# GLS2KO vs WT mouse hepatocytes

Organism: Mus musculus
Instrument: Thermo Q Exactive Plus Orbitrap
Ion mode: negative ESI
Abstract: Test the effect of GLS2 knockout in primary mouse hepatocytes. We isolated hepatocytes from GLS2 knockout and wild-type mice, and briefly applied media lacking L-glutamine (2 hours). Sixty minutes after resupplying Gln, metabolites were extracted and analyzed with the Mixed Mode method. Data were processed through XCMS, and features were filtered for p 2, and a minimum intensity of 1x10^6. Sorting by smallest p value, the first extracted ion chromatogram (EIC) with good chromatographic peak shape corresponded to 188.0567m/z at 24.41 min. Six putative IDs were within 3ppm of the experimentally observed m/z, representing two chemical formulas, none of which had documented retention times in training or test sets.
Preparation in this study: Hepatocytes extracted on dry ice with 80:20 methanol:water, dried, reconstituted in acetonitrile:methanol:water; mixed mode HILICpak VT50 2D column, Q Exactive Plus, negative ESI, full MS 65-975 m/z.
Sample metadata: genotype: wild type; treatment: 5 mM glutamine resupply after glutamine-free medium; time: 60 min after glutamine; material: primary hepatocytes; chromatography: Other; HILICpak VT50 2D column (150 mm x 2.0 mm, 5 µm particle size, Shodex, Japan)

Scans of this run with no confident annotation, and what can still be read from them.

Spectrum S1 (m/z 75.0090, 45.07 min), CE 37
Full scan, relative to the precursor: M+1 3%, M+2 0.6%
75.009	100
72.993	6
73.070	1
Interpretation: Composition C2H3O3-; not identified further. A better scan would help confirm this.

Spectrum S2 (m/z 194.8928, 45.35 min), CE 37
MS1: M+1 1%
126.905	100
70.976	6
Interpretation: Reads as inorganic or metal-containing ion.

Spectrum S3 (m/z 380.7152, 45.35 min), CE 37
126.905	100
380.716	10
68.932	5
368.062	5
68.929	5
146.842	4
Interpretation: Reads as inorganic or metal-containing ion.
